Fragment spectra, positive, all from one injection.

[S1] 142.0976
strong (>30%): 59.0610 [C2H7N2+] 59.9309 70.0657 [C4H8N+] 84.0813 [C5H10N+] 100.0509 [C3H6N3O+] 100.0872 [C4H10N3+] 112.0873 [C5H10N3+] 118.9675 125.1073 142.0977 [precursor]
medium (5-30%): 55.0550 [C4H7+] 56.0503 [C3H6N+] 57.0455 [C2H5N2+] 58.0658 [C3H8N+] 60.0450 [C2H6NO+] 69.0704 [C5H9+] 72.0814 [C4H10N+] 82.0656 [C5H8N+] 83.0610 [C4H7N2+] 83.0860 96.0812 97.0766 [C5H9N2+] 98.0716 [C4H8N3+] 98.0969 99.0919 [C5H11N2+] 100.1126 100.9569 101.0714 [C4H9N2O+] 111.0919 113.9639 114.0915 124.0869 [C6H10N3+]
weak (<5%): 56.9430 85.0763 [C4H9N2+] 99.0558 [C4H7N2O+] 114.0662 [C4H8N3O+]
Annotation: The ion is C6H12N3O+. Confidence 0.93. Retention 664 s.

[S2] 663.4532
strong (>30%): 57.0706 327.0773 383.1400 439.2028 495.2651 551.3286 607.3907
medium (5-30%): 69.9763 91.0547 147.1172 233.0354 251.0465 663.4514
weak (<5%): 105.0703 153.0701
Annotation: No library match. No formula scored well. Losses from the precursor: C4H8 to 607.3907. Low-mass fragments fit 147.1172 C11H15+, 91.0547 C7H7+, 57.0706 C4H9+. Retention 665 s.

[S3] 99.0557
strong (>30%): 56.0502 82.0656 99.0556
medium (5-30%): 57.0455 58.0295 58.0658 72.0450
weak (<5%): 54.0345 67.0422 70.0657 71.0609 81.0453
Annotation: C4H7N2O+; most likely C4H6N2O as [M+H]+. No structure assigned. Retention 666 s.

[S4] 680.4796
strong (>30%): 57.0706 [C4H9+ (*C(C)(C)C)] 327.0774 [C18H16O4P+] 383.1397 439.2026 [C26H32O4P+] 495.2660 [C30H40O4P+] 607.3916 [C38H56O4P+] 663.4531 [C42H64O4P+]
medium (5-30%): 251.0461 327.0400 551.3280 [C34H48O4P+]
weak (<5%): 147.1159 439.5137 592.6390 639.6527
Annotation: Likely Tris(2,4-di-tert-butylphenyl)phosphate, CC(C)(C)c1ccc(OP(=O)(Oc2ccc(C(C)(C)C)cc2C(C)(C)C)Oc2ccc(C(C)(C)C)cc2C(C)(C)C)c(C(C)(C)C)c1 (C42H63O4P, [M+NH4]+). Class: Organic phosphoric acids and derivatives. Confidence 0.72. Retention 667 s.
Candidates for C42H63O4P [M+NH4]+, with the chance of each: Tris(2,4-di-tert-butylphenyl)phosphate, CC(C)(C)c1ccc(OP(=O)(Oc2ccc(C(C)(C)C)cc2C(C)(C)C)Oc2ccc(C(C)(C)C)cc2C(C)(C)C)c(C(C)(C)C)c1 (0.72); something else (0.28)

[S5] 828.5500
strong (>30%): 86.0969 [C5H12N+] 146.9818 [C2H5NaO4P+] 645.4845 769.4766 [C43H71NaO8P+]
medium (5-30%): 67.0549 [C5H7+] 69.0705 [C5H9+] 71.0735 71.0861 [C5H11+] 79.0549 [C6H7+] 81.0703 [C6H9+] 85.1016 [C6H13+] 91.0547 [C7H7+] 93.0704 [C7H9+] 95.0859 [C7H11+] 105.0705 [C8H9+] 109.1016 [C8H13+] 117.0702 [C9H9+] 131.0857 [C10H11+] 165.1133 [C7H17O4+] 623.5045 828.5533 [precursor]
weak (<5%): 83.0860 95.0495 97.1017 119.0857 [C9H11+] 129.0699 [C10H9+] 163.0147 166.0971
Annotation: C46H80NNaO8P+; most likely C46H80NO8P as [M+Na]+. No structure assigned. Class: Glycerophospholipids. Confidence 0.81. Retention 668 s.

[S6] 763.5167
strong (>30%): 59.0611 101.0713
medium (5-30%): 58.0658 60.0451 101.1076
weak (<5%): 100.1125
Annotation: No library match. No formula scored well. Low-mass fragments fit 101.1076 C5H13N2+, 101.0713 C4H9N2O+, 60.0451 C2H6NO+, 59.0611 C2H7N2+, 58.0658 C3H8N+. Retention 669 s.

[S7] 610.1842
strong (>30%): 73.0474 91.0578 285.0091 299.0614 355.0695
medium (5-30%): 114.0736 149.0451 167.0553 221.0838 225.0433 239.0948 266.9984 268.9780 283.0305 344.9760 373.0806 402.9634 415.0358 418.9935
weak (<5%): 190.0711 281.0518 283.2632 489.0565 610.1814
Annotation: Reads as siloxane background ion. Confidence 0.95. Retention 669 s.

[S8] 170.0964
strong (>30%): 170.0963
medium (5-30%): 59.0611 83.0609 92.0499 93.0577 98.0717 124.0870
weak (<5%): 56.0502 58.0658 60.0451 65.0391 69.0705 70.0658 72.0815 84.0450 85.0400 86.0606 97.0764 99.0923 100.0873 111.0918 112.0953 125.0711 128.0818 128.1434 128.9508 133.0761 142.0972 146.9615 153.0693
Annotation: The ion is C12H12N+. Retention 670 s.

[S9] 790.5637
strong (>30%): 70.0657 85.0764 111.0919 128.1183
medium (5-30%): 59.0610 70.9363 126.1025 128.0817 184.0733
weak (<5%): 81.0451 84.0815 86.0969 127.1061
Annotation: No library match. No formula scored well. Low-mass fragments fit 128.1183 C6H14N3+, 128.0817 C5H10N3O+, 126.1025 C6H12N3+, 111.0919 C6H11N2+, 85.0764 C4H9N2+, 70.0657 C4H8N+, 59.0610 C2H7N2+. Often a marker: 70.0657 (proline immonium); isomers are possible. Retention 671 s.

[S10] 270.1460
strong (>30%): 147.0664 [C7H7N4+] 229.2355 270.1469 [precursor]
medium (5-30%): 56.0502 [C3H6N+] 57.0706 [C4H9+] 67.0297 [C3H3N2+] 71.0864 [C5H11+] 95.0608 [C5H7N2+] 122.0716 [C6H8N3+] 146.0706 149.0821 [C7H9N4+] 163.0978 [C8H11N4+] 188.0927 [C9H10N5+] 189.8868 190.1084 [C9H12N5+] 202.1080 228.1216 229.1195 [C11H13N6+]
Annotation: Tentative composition C13H16N7+. A better scan would help confirm this. Confidence 0.70. Retention 671 s.

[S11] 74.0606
strong (>30%): 74.0606 [precursor]
medium (5-30%): 56.0502 [C3H6N+]
weak (<5%): 57.0342 [C3H5O+] 58.0658 59.0735
Annotation: The ion is C3H8NO+. Confidence 0.92. Retention 673 s.
Candidates for C3H7NO [M+H]+, with the chance of each: N-Methylacetamide, CNC(C)=O (0.17); Acetone oxime, CC(C)=NO (0.07); 3-methylaziridin-2-ol, CC1NC1O (0.04); Oxazolidine, C1COCN1 (0.03); something else (0.69)

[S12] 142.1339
strong (>30%): 56.0502 [C3H6N+] 59.0611 [C2H7N2+] 59.9309 70.0657 [C4H8N+] 84.0813 [C5H10N+] 100.0509 100.0872 [C4H10N3+] 111.0919 [C6H11N2+] 112.0872 [C5H10N3+] 118.9674 125.1074 [C7H13N2+] 142.1339 [precursor]
medium (5-30%): 55.0549 [C4H7+] 57.0454 [C2H5N2+] 58.0659 [C3H8N+] 60.0451 68.0502 [C4H6N+] 71.0609 [C3H7N2+] 72.0813 [C4H10N+] 72.9377 82.0655 [C5H8N+] 83.0244 83.0610 [C4H7N2+] 83.0860 [C6H11+] 85.0768 [C4H9N2+] 96.0812 [C6H10N+] 97.0763 [C5H9N2+] 98.0716 [C4H8N3+] 98.0969 [C6H12N+] 99.0558 99.0920 [C5H11N2+] 100.1127 [C6H14N+] 100.9572 101.0712 113.9640 124.0868
Annotation: The ion is C7H16N3+. Confidence 0.96. Retention 673 s.

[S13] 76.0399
strong (>30%): 59.0373 76.0399 [precursor]
medium (5-30%): 58.0295 [C2H4NO+]
weak (<5%): 58.0658
Annotation: Tentative composition C2H6NO2+. Confidence 0.67. Retention 674 s.
Candidates for C2H5NO2 [M+H]+, with the chance of each: N,N-dihydroxyethenamine, C=CN(O)O (0.11); Glycine, NCC(=O)O (0.08); Nitroethane, CC[N+](=O)[O-] (0.06); 2-hydroxyacetamide, NC(=O)CO (0.05); Acetohydroxamic acid, CC(=O)NO (0.04); something else (0.66)

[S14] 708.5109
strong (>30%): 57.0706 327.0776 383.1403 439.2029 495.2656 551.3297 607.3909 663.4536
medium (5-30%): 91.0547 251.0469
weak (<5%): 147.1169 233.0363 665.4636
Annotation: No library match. No formula scored well. Losses from the precursor: C2H7N to 663.4536. Low-mass fragments fit 91.0547 C7H7+, 57.0706 C4H9+. Retention 676 s.

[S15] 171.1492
strong (>30%): 72.0450 [C3H6NO+] 89.0714 [C3H9N2O+] 171.1490 [precursor]
medium (5-30%): 55.0550 [C4H7+] 83.0860 [C6H11+] 100.1124 [C6H14N+] 111.0919 [C6H11N2+] 113.1076 [C6H13N2+] 154.1339
weak (<5%): 58.0659 59.0610 [C2H7N2+] 69.0706 [C5H9+] 70.0657 72.0815 [C4H10N+] 83.0609 84.0447 84.0643 85.0765 92.0498 93.0582 94.0609 112.0869 125.0905
Annotation: C9H19N2O+; most likely C9H18N2O as [M+H]+. No structure assigned. Confidence 0.88. Retention 677 s.
Candidates for C9H18N2O [M+H]+, with the chance of each: 3-Cyclohexyl-1,1-dimethylurea, CN(C)C(=O)NC1CCCCC1 (0.27); something else (0.73)

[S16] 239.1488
strong (>30%): 89.0602 [C4H9O2+ (*CCOCCO)] 133.0861 [C6H13O3+ (*CCOCCOCCO)]
medium (5-30%): 95.0858 [C7H11+] 212.0930 239.1491 [precursor]
weak (<5%): 52.9884 59.0462 59.0611 62.9827 67.0549 69.0704 [C5H9+] 70.0657 81.0704 [C6H9+] 90.9774 120.0557 121.0264 121.1024 130.0859 151.0962 177.1127 185.0816 198.0761 200.0078 212.0727
Annotation: Likely pentaethylene glycol, OCCOCCOCCOCCOCCO (C10H22O6, [M+H]+). Class: Organooxygen compounds. Confidence 0.87. Retention 682 s.
Candidates for C10H22O6 [M+H]+, with the chance of each: pentaethylene glycol, OCCOCCOCCOCCOCCO (0.87); something else (0.13)

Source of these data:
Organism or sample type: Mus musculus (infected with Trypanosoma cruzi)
Mass spectrometer: Q Exactive
Study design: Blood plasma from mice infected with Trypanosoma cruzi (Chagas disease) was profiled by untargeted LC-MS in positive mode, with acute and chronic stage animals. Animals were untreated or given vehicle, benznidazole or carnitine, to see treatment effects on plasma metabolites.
Treatment: vehicle
Extract: methanol (100%)
Method: polar C18, positive mode, Q Exactive
Health: acute Chagas disease
Latitude and longitude as deposited: 35.19 N, 97.44 W
Material: blood plasma
Project: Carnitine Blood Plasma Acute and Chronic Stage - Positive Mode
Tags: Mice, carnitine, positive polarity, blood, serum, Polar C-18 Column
